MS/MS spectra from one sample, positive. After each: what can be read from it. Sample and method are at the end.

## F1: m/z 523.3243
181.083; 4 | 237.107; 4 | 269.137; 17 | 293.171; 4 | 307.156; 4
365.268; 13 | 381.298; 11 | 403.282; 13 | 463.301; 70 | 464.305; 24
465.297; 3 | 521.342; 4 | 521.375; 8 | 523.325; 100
Tentatively 2,3-diacetyloxypropyl 12-acetyloxyoctadecanoate, CCCCCCC(CCCCCCCCCCC(=O)OCC(COC(C)=O)OC(C)=O)OC(C)=O or a related isomer (C27H48O8, [M+Na]+). Estimated probability 0.51. Elutes at 5.1 min.
Candidates for C27H48O8 [M+Na]+, with the chance of each: 37% 2,3-diacetyloxypropyl 12-acetyloxyoctadecanoate, CCCCCCC(CCCCCCCCCCC(=O)OCC(COC(C)=O)OC(C)=O)OC(C)=O; 7% 1,3-diacetyloxypropan-2-yl 12-acetyloxyoctadecanoate, CCCCCCC(CCCCCCCCCCC(=O)OC(COC(C)=O)COC(C)=O)OC(C)=O; 6% CCCCCCCC(CCCCCCCCCC(=O)OCC(COC(C)=O)OC(C)=O)OC(C)=O; 3% 2,3-diacetyloxypropyl 3-acetyloxyoctadecanoate, CCCCCCCCCCCCCCCC(CC(=O)OCC(COC(C)=O)OC(C)=O)OC(C)=O; 47% other
Peak formulas, by exact mass: 181.083 C8H14NaO3+; 293.171 C15H26NaO4+; 365.268 C22H37O4+; 381.298 C23H41O4+; 403.282 C23H40NaO4+; 463.301 C25H44NaO6+ loss of C2H4O2; 523.325 precursor

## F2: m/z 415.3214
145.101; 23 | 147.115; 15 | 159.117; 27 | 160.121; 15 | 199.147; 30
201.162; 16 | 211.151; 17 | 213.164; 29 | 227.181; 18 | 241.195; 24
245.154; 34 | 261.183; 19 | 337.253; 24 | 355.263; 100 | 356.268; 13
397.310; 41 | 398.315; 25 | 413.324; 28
Tentatively CC(C)OC(=O)CCC(C)C1CCC2C3C(O)CC4CC(O)CCC4(C)C3CC(O)C12C or a related isomer (C27H46O5, [M+H-2H2O]+). Elutes at 5.1 min.

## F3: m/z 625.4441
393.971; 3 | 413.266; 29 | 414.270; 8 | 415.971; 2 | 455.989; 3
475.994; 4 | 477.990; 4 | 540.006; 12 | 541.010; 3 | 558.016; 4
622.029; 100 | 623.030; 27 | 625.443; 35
Tentative composition C37H62NaO6+. Another ion of the same compound would help confirm this. Much of the strong signal is not assigned to this ion. Elutes at 5.2 min.

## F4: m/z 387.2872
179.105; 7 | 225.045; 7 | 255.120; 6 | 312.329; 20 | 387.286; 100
Tentative composition C23H40NaO3+. Another ion of the same compound would help confirm this. Elutes at 5.2 min.

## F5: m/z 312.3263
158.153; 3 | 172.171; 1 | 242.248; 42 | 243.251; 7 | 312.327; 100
Tentatively amylamine-C15:0, CCCCCCCCCCCCCCC(=O)NCCCCC or a related isomer (C20H41NO, [M+H]+). Likely class: Fatty Acyls. Estimated probability 0.53. Elutes at 5.2 min.
Candidates for C20H41NO [M+H]+, with the chance of each: 53% amylamine-C15:0, CCCCCCCCCCCCCCC(=O)NCCCCC; 5% CCCCCCCCCCCCCCC(=O)NCCC(C)C (in silico); 42% other
Peak formulas, by exact mass: 158.153 C9H20NO+; 242.248 C15H32NO+ loss of C5H10; 312.327 precursor

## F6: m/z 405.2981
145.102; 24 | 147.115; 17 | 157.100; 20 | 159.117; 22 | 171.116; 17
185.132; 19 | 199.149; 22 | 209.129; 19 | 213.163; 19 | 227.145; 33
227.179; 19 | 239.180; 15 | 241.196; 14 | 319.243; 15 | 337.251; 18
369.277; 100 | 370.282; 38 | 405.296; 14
Tentative composition C23H42NaO4+. Another ion of the same compound would help confirm this. Elutes at 5.4 min.

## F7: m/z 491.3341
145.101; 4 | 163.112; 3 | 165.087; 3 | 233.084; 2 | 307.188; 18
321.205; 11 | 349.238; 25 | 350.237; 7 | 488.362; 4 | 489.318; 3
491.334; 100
Tentative composition C27H48NaO6+. This scan alone may not settle the call. Estimated probability 0.78. Elutes at 5.4 min.
Peak formulas, by exact mass: 145.101 C11H13+; 163.112 C11H15O+; 307.188 C16H28NaO4+; 321.205 C19H29O4+; 349.238 C21H33O4+; 491.334 precursor

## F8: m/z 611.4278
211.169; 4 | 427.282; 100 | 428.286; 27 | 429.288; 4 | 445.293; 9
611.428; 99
C36H60NaO6+; most likely C36H60O6 as [M+Na]+. No structure assigned. Another ion of the same compound would help confirm this. Estimated probability 0.72. Elutes at 5.4 min.
Peak formulas, by exact mass: 445.293 C27H41O5+; 611.428 precursor

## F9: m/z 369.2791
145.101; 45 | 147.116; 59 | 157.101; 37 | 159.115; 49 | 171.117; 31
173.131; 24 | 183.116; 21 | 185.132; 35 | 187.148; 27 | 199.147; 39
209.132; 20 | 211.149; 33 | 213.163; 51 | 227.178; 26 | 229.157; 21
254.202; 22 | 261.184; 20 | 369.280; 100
C25H37O2+; most likely C25H40O4 as [M+H-2H2O]+. No structure assigned. Likely class: Steroids and steroid derivatives. Estimated probability 0.84. Elutes at 5.4 min.
Peak formulas, by exact mass: 145.101 C11H13+; 147.116 C11H15+; 157.101 C12H13+; 171.117 C13H15+; 183.116 C14H15+; 185.132 C14H17+; 187.148 C14H19+; 199.147 C15H19+; 209.132 C16H17+; 213.163 C16H21+; 254.202 C19H26+•; 261.184 C17H25O2+; 369.280 precursor

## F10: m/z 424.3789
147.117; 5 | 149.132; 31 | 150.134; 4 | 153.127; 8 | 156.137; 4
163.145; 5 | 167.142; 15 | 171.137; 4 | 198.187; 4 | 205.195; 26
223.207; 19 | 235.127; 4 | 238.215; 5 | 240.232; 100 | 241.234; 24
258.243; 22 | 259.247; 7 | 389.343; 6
C26H50NO3+; most likely C26H49NO3 as [M+H]+. No structure assigned. Estimated probability 0.70. Elutes at 5.4 min.
Peak formulas, by exact mass: 147.117 C11H15+; 149.132 C11H17+; 153.127 C10H17O+; 156.137 C9H18NO+; 167.142 C11H19O+; 205.195 C15H25+; 238.215 C15H28NO+; 240.232 C15H30NO+

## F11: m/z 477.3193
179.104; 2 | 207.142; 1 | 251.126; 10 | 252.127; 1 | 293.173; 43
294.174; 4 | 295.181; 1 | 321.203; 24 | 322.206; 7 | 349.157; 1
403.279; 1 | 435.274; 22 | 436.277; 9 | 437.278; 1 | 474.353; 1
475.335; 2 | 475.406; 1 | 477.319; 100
Tentative composition C26H46NaO6+. This scan alone may not settle the call. Elutes at 5.6 min.

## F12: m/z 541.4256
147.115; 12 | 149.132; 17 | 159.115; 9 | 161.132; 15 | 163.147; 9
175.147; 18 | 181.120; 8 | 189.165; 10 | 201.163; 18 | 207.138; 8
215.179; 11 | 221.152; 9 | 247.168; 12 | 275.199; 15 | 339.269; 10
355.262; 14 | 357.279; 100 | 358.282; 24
Tentative composition C35H57O4+. Estimated probability 0.79. Elutes at 5.6 min.
Peak formulas, by exact mass: 149.132 C11H17+; 161.132 C12H17+; 175.147 C13H19+; 201.163 C15H21+; 207.138 C13H19O2+; 215.179 C16H23+; 221.152 C14H21O2+; 247.168 C16H23O2+; 275.199 C18H27O2+; 355.262 C24H35O2+; 357.279 C24H37O2+

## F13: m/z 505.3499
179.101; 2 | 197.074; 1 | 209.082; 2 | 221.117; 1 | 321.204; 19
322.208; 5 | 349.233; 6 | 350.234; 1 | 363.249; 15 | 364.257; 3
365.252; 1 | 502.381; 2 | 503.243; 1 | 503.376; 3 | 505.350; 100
Tentative composition C28H50NaO6+. Another ion of the same compound would help confirm this. Elutes at 5.6 min.

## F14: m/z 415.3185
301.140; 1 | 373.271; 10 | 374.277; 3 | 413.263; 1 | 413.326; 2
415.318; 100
C25H44NaO3+; most likely C25H44O3 as [M+Na]+. No structure assigned. Another ion of the same compound would help confirm this. Estimated probability 0.71. Elutes at 5.7 min.
Peak formulas, by exact mass: 373.271 C22H38NaO3+ loss of C3H6; 415.318 precursor

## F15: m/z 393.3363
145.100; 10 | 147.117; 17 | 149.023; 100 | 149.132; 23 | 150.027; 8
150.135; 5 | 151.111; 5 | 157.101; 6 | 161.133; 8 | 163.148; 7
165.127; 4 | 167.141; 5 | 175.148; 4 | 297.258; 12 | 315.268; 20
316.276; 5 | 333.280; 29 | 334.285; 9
C25H45O3+; most likely C25H44O3 as [M+H]+. No structure assigned. Elutes at 5.7 min.

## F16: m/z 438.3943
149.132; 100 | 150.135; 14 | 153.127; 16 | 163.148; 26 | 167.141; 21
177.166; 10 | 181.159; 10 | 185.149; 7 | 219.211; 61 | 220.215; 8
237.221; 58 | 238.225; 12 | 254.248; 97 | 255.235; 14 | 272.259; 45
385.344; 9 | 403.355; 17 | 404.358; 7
Tentative composition C27H52NO3+. Estimated probability 0.88. Elutes at 5.7 min.
Peak formulas, by exact mass: 149.132 C11H17+; 153.127 C10H17O+; 163.148 C12H19+; 181.159 C12H21O+; 219.211 C16H27+; 237.221 C16H29O+; 254.248 C16H32NO+; 403.355 C27H47O2+ loss of H2O + NH3

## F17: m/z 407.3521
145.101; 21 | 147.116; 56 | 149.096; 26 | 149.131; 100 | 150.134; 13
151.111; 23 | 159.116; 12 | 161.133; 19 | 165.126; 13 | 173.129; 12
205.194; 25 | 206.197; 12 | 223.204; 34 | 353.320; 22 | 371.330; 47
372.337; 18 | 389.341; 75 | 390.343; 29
Ion formula C26H47O3+; adduct and structure open. Estimated probability 0.99. Elutes at 5.8 min.
Peak formulas, by exact mass: 145.101 C11H13+; 147.116 C11H15+; 149.096 C10H13O+; 151.111 C10H15O+; 159.116 C12H15+; 161.133 C12H17+; 165.126 C11H17O+; 205.194 C15H25+; 223.204 C15H27O+; 353.320 C26H41+ loss of 3 H2O; 371.330 C26H43O+ loss of 2 H2O; 372.337 C26H44O+•; 389.341 C26H45O2+ loss of H2O

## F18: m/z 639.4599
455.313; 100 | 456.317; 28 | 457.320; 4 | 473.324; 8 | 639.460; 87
C38H64NaO6+; most likely C38H64O6 as [M+Na]+. No structure assigned. Likely class: Steroids and steroid derivatives. Another ion of the same compound would help confirm this. Estimated probability 0.71. Elutes at 5.8 min.
Peak formulas, by exact mass: 473.324 C27H46NaO5+; 639.460 precursor

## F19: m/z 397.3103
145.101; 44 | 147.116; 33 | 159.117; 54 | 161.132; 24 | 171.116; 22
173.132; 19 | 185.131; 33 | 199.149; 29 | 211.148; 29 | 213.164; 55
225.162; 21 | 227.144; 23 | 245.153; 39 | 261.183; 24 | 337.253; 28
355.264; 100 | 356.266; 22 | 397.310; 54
Tentative composition C27H41O2+. Estimated probability 0.50. Elutes at 5.8 min.
Peak formulas, by exact mass: 145.101 C11H13+; 147.116 C11H15+; 159.117 C12H15+; 161.132 C12H17+; 171.116 C13H15+; 173.132 C13H17+; 211.148 C16H19+; 213.164 C16H21+; 245.153 C16H21O2+; 261.183 C17H25O2+; 337.253 C24H33O+ loss of C3H8O; 397.310 precursor

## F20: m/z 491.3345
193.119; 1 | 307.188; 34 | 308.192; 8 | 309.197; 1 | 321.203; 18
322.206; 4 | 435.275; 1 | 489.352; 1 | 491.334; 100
C27H48NaO6+; most likely C27H48O6 as [M+Na]+. No structure assigned. Elutes at 5.8 min.

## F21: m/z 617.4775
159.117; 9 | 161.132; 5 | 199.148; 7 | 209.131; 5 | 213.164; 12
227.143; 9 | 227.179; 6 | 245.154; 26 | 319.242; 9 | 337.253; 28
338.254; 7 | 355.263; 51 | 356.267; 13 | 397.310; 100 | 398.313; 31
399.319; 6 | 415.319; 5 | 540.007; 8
C38H65O6+; most likely C38H64O6 as [M+H]+. No structure assigned. Elutes at 5.9 min.

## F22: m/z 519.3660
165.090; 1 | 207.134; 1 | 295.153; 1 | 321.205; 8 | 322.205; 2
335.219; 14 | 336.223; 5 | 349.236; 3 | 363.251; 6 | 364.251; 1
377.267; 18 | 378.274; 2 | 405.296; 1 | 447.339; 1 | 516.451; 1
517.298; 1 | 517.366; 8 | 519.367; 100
Tentative composition C29H52NaO6+. Another ion of the same compound would help confirm this. Estimated probability 0.77. Elutes at 5.9 min.
Peak formulas, by exact mass: 295.153 C16H23O5+; 321.205 C19H29O4+; 335.219 C18H32NaO4+; 349.236 C21H33O4+; 377.267 C23H37O4+; 405.296 C23H42NaO4+; 519.367 precursor

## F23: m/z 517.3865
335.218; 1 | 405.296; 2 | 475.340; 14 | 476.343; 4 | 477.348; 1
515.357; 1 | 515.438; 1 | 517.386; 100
C30H54NaO5+; most likely C30H54O5 as [M+Na]+. No structure assigned. Another ion of the same compound would help confirm this. Estimated probability 0.78. Elutes at 5.9 min.
Peak formulas, by exact mass: 335.218 C18H32NaO4+; 405.296 C23H42NaO4+; 475.340 C27H48NaO5+ loss of C3H6; 517.386 precursor

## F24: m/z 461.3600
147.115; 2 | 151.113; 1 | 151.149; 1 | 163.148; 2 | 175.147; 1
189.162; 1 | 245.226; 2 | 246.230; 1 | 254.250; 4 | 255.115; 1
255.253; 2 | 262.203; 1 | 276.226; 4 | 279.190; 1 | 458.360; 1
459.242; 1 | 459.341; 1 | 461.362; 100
Ion formula C27H50NaO4+; adduct and structure open. Another ion of the same compound would help confirm this. Elutes at 6.0 min.

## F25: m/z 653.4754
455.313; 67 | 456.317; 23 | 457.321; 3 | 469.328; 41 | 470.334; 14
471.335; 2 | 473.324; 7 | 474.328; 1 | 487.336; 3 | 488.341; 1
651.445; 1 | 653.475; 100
Likely CCCCC=CCCCCCCCCC(=O)OC1CCC2(C)C(C1)CC(O)C1C2CC(O)C2(C)C(C(C)CCC(=O)O)CCC12 or a close isomer (C39H66O6, [M+Na]+). Another ion of the same compound would help confirm this. Estimated probability 0.70. Elutes at 6.0 min.
Peak formulas, by exact mass: 455.313 C27H44NaO4+; 469.328 C28H46NaO4+; 473.324 C29H45O5+; 653.475 precursor

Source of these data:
Mass spectrometer: maXis
Study design: Synthetic mixtures of acyl esters were made by esterification with fatty acids of different chain lengths and analysed by LC-MS/MS to create reference MS/MS spectra. These spectra support reverse metabolomics searches of public data. No biological comparison is designed.
Preparation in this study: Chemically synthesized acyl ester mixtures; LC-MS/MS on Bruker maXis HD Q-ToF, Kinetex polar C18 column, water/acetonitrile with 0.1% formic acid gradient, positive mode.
Material: synthetic acyl ester mixture with fatty acid C11:1
Method: LC-MS/MS, maXis Q-ToF, positive mode
Run type: standard
Dataset: Synthetic mixtures of acyl esters
Repository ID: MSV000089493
